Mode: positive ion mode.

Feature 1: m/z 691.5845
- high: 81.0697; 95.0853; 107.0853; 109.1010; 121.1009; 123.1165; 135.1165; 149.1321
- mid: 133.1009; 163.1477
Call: Ranked ion formulas (unconfirmed): C43H79O6+, score 0.80. The first would be C43H78O6 as [M+H]+. If C43H79O6+: main product ions: 163.1477 C12H19+, 149.1321 C11H17+, 135.1165 C10H15+, 133.1009 C10H13+, 123.1165 C9H15+, 121.1009 C9H13+, 109.1010 C8H13+, 107.0853 C8H11+, 95.0853 C7H11+, 81.0697 C6H9+. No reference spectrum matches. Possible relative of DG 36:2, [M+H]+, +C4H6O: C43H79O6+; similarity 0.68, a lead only. Eluted at 407 s.

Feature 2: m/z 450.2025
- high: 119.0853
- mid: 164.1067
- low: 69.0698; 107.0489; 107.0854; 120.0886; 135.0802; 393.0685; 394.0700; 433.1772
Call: Best ion formula, uncertain: C24H33ClNO5+. This ion alone may not settle the call. (p = 0.70). Eluted at 408 s.
Fragment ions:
- 119.0853: C9H11+
- 135.0802: C9H11O+
- 164.1067: C10H14NO+
- 433.1772: C24H30ClO5+ (loss of NH3)

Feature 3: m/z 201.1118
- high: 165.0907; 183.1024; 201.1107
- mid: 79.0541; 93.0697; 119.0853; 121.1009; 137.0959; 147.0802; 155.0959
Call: Likely formula C10H16O4 ([M+H]+, ion C10H17O4+). (p = 0.89). Eluted at 408 s.
Fragment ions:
- 79.0541: C6H7+
- 93.0697: C7H9+
- 119.0853: C9H11+ (loss of CH6O4)
- 121.1009: C9H13+ (loss of CH4O4)
- 137.0959: C9H13O+ (loss of CH2O2 + H2O)
- 147.0802: C10H11O+ (loss of 3 H2O)
- 165.0907: C10H13O2+ (loss of 2 H2O)
- 201.1107: C10H17O4+ (precursor)

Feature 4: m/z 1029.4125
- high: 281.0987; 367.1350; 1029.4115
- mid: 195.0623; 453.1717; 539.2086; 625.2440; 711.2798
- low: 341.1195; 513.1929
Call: Likely formula C46H70O24 ([M+Na]+, ion C46H70NaO24+). (p = 0.90). Eluted at 409 s.
Fragment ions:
- 195.0623: C8H12NaO4+
- 281.0987: C12H18NaO6+
- 341.1195: C14H22NaO8+
- 367.1350: C16H24NaO8+
- 453.1717: C20H30NaO10+
- 513.1929: C22H34NaO12+
- 625.2440: C28H42NaO14+
- 711.2798: C32H48NaO16+
- 1029.4115: C46H70NaO24+ (precursor)
Candidates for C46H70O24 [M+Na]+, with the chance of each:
- 0.22 CC(=O)OC(C)CC(=O)OC(C)CC(=O)OC(C)CC(=O)OC(C)CC(=O)OC(C)CC(=O)OC(C)CC(=O)OC(C)CC(=O)OC(C)CC(=O)OC(C)CC(=O)OC(C)CC(=O)OC(C)CC(=O)O (in silico)
- 0.78 other

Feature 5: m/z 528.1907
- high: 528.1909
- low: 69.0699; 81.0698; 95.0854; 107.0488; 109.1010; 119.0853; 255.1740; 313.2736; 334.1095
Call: Tentatively Adavivint, CC(C)CC(=O)Nc1cncc(-c2ccc3[nH]nc(-c4nc5c(-c6cccc(F)c6)cncc5[nH]4)c3c2)c1 (C29H24FN7O, [M+Na]+). A better scan would help confirm this. (p = 0.57). Eluted at 409 s.
Fragment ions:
- 69.0699: C5H9+
- 81.0698: C6H9+
- 95.0854: C7H11+
- 107.0488: C7H7O+
- 109.1010: C8H13+
- 119.0853: C9H11+
- 334.1095: C18H13FN5O+
- 528.1909: C29H24FN7NaO+ (precursor)
Candidates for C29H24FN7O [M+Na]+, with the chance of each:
- 0.57 Adavivint, CC(C)CC(=O)Nc1cncc(-c2ccc3[nH]nc(-c4nc5c(-c6cccc(F)c6)cncc5[nH]4)c3c2)c1
- 0.43 other

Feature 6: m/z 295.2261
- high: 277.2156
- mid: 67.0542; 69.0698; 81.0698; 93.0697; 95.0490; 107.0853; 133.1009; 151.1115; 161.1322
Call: A weak lead: FA 18:3;O, C18H30O3, [M+H]+. (p = 0.56). Eluted at 410 s.
Fragment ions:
- 67.0542: C5H7+
- 69.0698: C5H9+
- 81.0698: C6H9+
- 93.0697: C7H9+
- 95.0490: C6H7O+
- 107.0853: C8H11+
- 133.1009: C10H13+
- 151.1115: C10H15O+
- 161.1322: C12H17+
- 277.2156: C18H29O2+ (loss of H2O)

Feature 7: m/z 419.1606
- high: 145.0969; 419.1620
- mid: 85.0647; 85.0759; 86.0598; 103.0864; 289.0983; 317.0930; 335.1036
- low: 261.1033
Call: Best ion formula, uncertain: C24H28KO4+. This ion alone may not settle the call. Eluted at 412 s.

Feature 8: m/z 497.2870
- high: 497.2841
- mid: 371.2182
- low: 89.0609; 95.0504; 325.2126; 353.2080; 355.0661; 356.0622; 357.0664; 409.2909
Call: Likely formula C28H42O6 ([M+Na]+, ion C28H42NaO6+). A better scan would help confirm this. (p = 0.77). Eluted at 412 s.
Fragment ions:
- 325.2126: C20H30NaO2+
- 353.2080: C21H30NaO3+
- 371.2182: C21H32NaO4+
- 497.2841: C28H42NaO6+ (precursor)

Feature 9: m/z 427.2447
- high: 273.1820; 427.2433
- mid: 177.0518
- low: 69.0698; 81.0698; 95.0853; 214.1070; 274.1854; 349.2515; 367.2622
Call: Likely formula C24H36O5 ([M+Na]+, ion C24H36NaO5+). (p = 0.88). Eluted at 414 s.
Fragment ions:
- 69.0698: C5H9+
- 81.0698: C6H9+
- 95.0853: C7H11+
- 177.0518: C8H10NaO3+
- 273.1820: C16H26NaO2+
- 427.2433: C24H36NaO5+ (precursor)

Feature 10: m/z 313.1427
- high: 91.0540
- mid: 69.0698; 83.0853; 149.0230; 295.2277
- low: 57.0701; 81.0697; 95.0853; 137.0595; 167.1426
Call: Likely Benzyl butyl phthalate, CCCCOC(=O)c1ccccc1C(=O)OCc1ccccc1 or a close isomer (C19H20O4, [M+H]+). Likely class: Benzene and substituted derivatives. (p = 0.81). Eluted at 415 s.
Fragment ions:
- 57.0701: C4H9+
- 69.0698: C5H9+
- 81.0697: C6H9+
- 83.0853: C6H11+
- 91.0540: C7H7+
- 95.0853: C7H11+
- 137.0595: C8H9O2+
- 149.0230: C8H5O3+
Candidates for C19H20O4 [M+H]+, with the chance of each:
- 0.46 Benzyl butyl phthalate, CCCCOC(=O)c1ccccc1C(=O)OCc1ccccc1
- 0.54 other

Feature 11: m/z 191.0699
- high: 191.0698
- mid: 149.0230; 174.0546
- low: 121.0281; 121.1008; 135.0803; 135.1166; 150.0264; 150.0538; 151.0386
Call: Ion formula C11H11O3+; adduct and structure open. A better scan would help confirm this. (p = 0.97). Eluted at 416 s.
Fragment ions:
- 149.0230: C8H5O3+ (loss of C3H6)
- 191.0698: C11H11O3+ (precursor)
Candidates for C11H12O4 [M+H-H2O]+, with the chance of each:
- 0.36 2-propoxycarbonylbenzoic acid, CCCOC(=O)c1ccccc1C(=O)O
- 0.64 other

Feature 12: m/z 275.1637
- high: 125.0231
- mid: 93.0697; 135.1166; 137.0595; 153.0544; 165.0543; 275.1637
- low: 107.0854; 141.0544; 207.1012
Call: Likely formula C17H22O3 ([M+H]+, ion C17H23O3+). (p = 0.78). Eluted at 417 s.
Fragment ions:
- 93.0697: C7H9+
- 107.0854: C8H11+
- 125.0231: C6H5O3+
- 135.1166: C10H15+
- 137.0595: C8H9O2+
- 141.0544: C7H9O3+
- 153.0544: C8H9O3+
- 165.0543: C9H9O3+
- 207.1012: C12H15O3+ (loss of C5H8)
- 275.1637: C17H23O3+ (precursor)
Candidates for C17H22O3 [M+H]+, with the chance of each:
- 0.24 Cc1c(O)cc(C2C(C)C=CC3CCCCC32)oc1=O
- 0.19 CC=CC=CCCCCC=Cc1cc(O)c(C)c(=O)o1
- 0.57 other

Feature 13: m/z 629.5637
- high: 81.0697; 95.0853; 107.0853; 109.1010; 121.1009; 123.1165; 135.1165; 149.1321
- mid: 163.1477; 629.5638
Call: Ranked ion formulas (unconfirmed): C45H73O+, score 0.87. The first would be C45H72O as [M+H]+. If C45H73O+: fragments: 163.1477 C12H19+, 149.1321 C11H17+, 135.1165 C10H15+, 123.1165 C9H15+, 121.1009 C9H13+, 109.1010 C8H13+, 107.0853 C8H11+, 95.0853 C7H11+, 81.0697 C6H9+. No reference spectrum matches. Eluted at 417 s.

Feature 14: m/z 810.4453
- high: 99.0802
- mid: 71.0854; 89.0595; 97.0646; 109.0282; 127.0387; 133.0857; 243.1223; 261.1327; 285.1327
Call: Likely formula C38H64O17 ([M+NH4]+, ion C38H68NO17+). Likely class: Saccharolipids. (p = 0.79). Eluted at 417 s.
Fragment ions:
- 71.0854: C5H11+
- 89.0595: C4H9O2+
- 97.0646: C6H9O+
- 99.0802: C6H11O+
- 109.0282: C6H5O2+
- 127.0387: C6H7O3+
- 133.0857: C6H13O3+
- 243.1223: C12H19O5+
- 261.1327: C12H21O6+
- 285.1327: C14H21O6+

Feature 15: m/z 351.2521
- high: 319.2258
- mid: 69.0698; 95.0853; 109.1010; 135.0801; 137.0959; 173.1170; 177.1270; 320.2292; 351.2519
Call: Likely formula C21H34O4 ([M+H]+, ion C21H35O4+). (p = 0.81). Eluted at 417 s.
Fragment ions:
- 69.0698: C5H9+
- 95.0853: C7H11+
- 109.1010: C8H13+
- 135.0801: C9H11O+
- 137.0959: C9H13O+
- 173.1170: C9H17O3+
- 177.1270: C12H17O+
- 319.2258: C20H31O3+ (loss of CH4O)
- 351.2519: C21H35O4+ (precursor)

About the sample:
Mass spectrometer: Q Exactive
Preparation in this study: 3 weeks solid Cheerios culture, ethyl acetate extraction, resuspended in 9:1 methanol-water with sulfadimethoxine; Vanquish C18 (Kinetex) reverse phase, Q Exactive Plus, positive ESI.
Sample: run type: pooled QC; method: C18 reverse phase, positive ESI, Q Exactive
Project: Chemical and Genetic Fungal Diversity
Keywords: LCMS, ALTERNARIA
Accession: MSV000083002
